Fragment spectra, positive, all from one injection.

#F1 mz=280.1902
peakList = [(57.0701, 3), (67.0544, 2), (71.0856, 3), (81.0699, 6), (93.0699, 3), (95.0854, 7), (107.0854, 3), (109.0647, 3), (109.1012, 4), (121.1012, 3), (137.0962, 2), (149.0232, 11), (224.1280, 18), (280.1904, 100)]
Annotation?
Ion formula probably C16H26NO3+. Eluted at 6.4 min.
Peaks:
- m/z 57.0701 C4H9+
- m/z 67.0544 C5H7+
- m/z 71.0856 C5H11+
- m/z 81.0699 C6H9+
- m/z 93.0699 C7H9+
- m/z 95.0854 C7H11+
- m/z 107.0854 C8H11+
- m/z 109.0647 C7H9O+
- m/z 109.1012 C8H13+
- m/z 121.1012 C9H13+
- m/z 137.0962 C9H13O+
- m/z 149.0232 C8H5O3+
- m/z 224.1280 C12H18NO3+ (C4H8 lost)
- m/z 280.1904 C16H26NO3+ (precursor)

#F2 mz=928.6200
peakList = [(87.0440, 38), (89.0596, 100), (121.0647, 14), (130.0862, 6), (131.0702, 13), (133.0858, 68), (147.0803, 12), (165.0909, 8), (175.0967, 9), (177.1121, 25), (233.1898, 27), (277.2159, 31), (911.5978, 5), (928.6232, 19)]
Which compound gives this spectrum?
[M+NH4]+ of C46H86O17; a weak lead is CC(C)(C)CC(C)(C)c1ccc(OCCOCCOCCOCCOCCOCCOCCOCCOCCOCCOCCOCCOCCOCCOCCOCCO)cc1 or something close to it. Eluted at 6.6 min.
Peaks:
- m/z 87.0440 C4H7O2+
- m/z 89.0596 C4H9O2+
- m/z 121.0647 C8H9O+
- m/z 131.0702 C6H11O3+
- m/z 133.0858 C6H13O3+
- m/z 147.0803 C10H11O+
- m/z 165.0909 C10H13O2+
- m/z 175.0967 C8H15O4+
- m/z 177.1121 C8H17O4+
- m/z 233.1898 C16H25O+
- m/z 277.2159 C18H29O2+
- m/z 928.6232 C46H90NO17+ (precursor)
Structure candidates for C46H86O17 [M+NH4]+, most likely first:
- CC(C)(C)CC(C)(C)c1ccc(OCCOCCOCCOCCOCCOCCOCCOCCOCCOCCOCCOCCOCCOCCOCCOCCO)cc1: 32%
- CCCCCCCCc1ccc(OCCOCCOCCOCCOCCOCCOCCOCCOCCOCCOCCOCCOCCOCCOCCOCCO)cc1: 14%
- none of these: 54%

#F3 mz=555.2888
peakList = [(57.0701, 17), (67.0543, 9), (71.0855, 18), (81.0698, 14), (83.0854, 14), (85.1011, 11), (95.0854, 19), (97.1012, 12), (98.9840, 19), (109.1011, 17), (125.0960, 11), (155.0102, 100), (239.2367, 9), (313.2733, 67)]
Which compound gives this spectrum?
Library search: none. No formula scored well. Low-mass fragments fit 125.0960 C8H13O+, 109.1011 C8H13+, 97.1012 C7H13+, 95.0854 C7H11+, 85.1011 C6H13+, 83.0854 C6H11+, 81.0698 C6H9+, 71.0855 C5H11+, 67.0543 C5H7+, 57.0701 C4H9+. Eluted at 6.3 min.

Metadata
Source given for the study: built environment
Instrument: Q Exactive
Study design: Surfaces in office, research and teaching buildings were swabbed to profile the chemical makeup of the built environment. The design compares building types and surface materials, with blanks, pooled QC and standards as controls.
Setting: research building
Method: C18 positive ESI Q Exactive Plus
Material: wood surface swab
Extract: 50% ethanol
Surface location: dining_area_table
Dataset: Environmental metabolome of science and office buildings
